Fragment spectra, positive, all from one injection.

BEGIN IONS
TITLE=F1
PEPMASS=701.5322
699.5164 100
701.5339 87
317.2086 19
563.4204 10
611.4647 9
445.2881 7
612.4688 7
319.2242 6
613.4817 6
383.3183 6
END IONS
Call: Tentative composition C41H74NaO7+. A better scan would help confirm this. Eluted at 11.5 min.

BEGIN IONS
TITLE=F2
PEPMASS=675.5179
675.5165 100 precursor
293.2073 13 C16H30NaO3+
419.2777 9
587.4650 8
321.2412 6 C20H33O3+
383.3148 4 C23H43O4+
588.4689 4
355.2831 3 C21H39O4+
447.3062 3 C25H44NaO5+
673.5256 3
END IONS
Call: Tentative composition C39H72NaO7+. Eluted at 11.6 min.

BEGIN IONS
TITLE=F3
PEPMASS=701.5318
701.5331 100 precursor
293.2080 11 C16H30NaO3+
699.5172 10
613.4824 6 C39H65O5+ (loss of C2H9NaO2)
419.2782 6 C25H39O5+
614.4843 4 C37H67NaO5+•
409.3314 4 C25H45O4+
319.2249 3 C20H31O3+
615.4891 2
420.2790 2
END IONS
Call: Tentative composition C41H74NaO7+. Eluted at 11.6 min.

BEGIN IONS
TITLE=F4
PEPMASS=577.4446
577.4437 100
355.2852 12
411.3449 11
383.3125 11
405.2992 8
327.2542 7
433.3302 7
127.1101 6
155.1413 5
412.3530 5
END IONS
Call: Ion formula C33H62NaO6+; adduct and structure open. A better scan would help confirm this. Eluted at 11.7 min.

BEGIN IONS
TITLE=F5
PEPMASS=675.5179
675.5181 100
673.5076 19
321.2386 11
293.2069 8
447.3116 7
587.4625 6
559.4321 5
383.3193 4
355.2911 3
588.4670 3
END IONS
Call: Ion formula C39H72NaO7+; adduct and structure open. A better scan would help confirm this. Eluted at 11.6 min.

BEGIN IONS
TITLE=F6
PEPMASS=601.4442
601.4436 100 precursor
535.4299 28 C31H60NaO5+ (loss of C4H2O)
491.4106 14
297.2048 9 C17H29O4+
536.4373 9
299.2230 8
319.1874 7 C17H28NaO4+
513.3937 7 C33H53O4+ (loss of C2H9NaO2)
407.3138 5 C25H43O4+ (loss of C10H19NaO2)
492.4111 5
END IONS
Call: Tentative composition C35H62NaO6+. Eluted at 11.4 min.

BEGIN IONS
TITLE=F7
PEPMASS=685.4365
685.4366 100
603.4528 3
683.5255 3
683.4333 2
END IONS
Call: Ion formula C42H63NaO4P+; adduct and structure open. Another ion of the same compound would help confirm this. Eluted at 11.7 min.

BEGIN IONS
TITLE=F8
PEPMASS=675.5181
675.5168 100 precursor
321.2409 12 C20H33O3+
673.4988 11
447.3073 10 C25H44NaO5+
587.4643 8
293.2081 8 C16H30NaO3+
355.2831 7 C21H39O4+
383.3113 4 C21H44NaO4+
322.2425 3
559.4341 3
END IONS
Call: Tentative composition C39H72NaO7+. Eluted at 11.6 min.

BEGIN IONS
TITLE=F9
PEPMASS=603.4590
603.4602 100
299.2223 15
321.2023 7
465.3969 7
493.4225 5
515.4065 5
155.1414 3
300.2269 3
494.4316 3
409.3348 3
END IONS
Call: Ion formula C35H64NaO6+; adduct and structure open. A better scan would help confirm this. Eluted at 11.8 min.

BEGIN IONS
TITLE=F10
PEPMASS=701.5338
701.5325 100 precursor
319.2263 18 C20H31O3+
293.2113 9 C18H29O3+
445.2924 9 C25H42NaO5+
613.4834 8 C39H65O5+ (loss of C2H9NaO2)
383.3151 6 C23H43O4+
409.3260 4 C23H46NaO4+
577.4479 4
615.4928 4 C37H68NaO5+ (loss of C4H6O2)
614.4836 3 C37H67NaO5+•
END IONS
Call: Tentative composition C41H74NaO7+. Eluted at 11.8 min.

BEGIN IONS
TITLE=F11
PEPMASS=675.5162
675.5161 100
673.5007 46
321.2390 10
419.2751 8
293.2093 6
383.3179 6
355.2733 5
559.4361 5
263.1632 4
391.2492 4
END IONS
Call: Tentative composition C39H72NaO7+. A better scan would help confirm this. Eluted at 11.5 min.

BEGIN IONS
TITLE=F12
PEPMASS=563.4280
563.4287 100 precursor
453.3913 20
299.2218 9 C17H31O4+
475.3754 9
561.3987 8
369.3021 7
285.2063 6 C16H29O4+
282.2787 5
307.1861 5 C16H28NaO4+
321.2074 5
END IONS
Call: Tentative composition C32H60NaO6+. Eluted at 11.5 min.

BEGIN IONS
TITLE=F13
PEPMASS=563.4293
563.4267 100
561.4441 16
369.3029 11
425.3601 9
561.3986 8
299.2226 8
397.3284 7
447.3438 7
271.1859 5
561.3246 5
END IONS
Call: Ion formula C32H60NaO6+; adduct and structure open. A better scan would help confirm this. Eluted at 11.5 min.

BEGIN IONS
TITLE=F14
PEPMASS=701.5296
701.5317 100 precursor
699.5151 18
293.2089 7 C16H30NaO3+
640.4922 7
639.4930 6 C39H68NaO5+ (loss of C2H6O2)
613.4766 6 C37H66NaO5+ (loss of C4H8O2)
419.2796 5 C25H39O5+
317.2095 5 C20H29O3+
614.4835 4 C37H67NaO5+•
321.2421 4 C20H33O3+
END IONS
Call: Tentative composition C41H74NaO7+. A better scan would help confirm this. Eluted at 11.6 min.

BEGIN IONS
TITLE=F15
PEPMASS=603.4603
603.4611 100 precursor
465.3930 13 C29H53O4+ (loss of C6H11NaO2)
299.2214 11 C17H31O4+
437.3655 7
487.3776 5
459.3463 5
438.3662 5
321.2036 4 C17H30NaO4+
466.3991 4
127.1113 3 C8H15O+
END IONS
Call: Tentative composition C35H64NaO6+. Eluted at 11.8 min.

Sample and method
Source given for the study: food metagenome
Acquired on: maXis
Preparation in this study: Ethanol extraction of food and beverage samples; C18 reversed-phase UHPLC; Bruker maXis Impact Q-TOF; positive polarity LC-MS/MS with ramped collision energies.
Extract: ethanol
Method: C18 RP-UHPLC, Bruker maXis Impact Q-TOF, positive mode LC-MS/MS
Material: food and beverage
Data set: Global Foodomics dataset 3500
Accession: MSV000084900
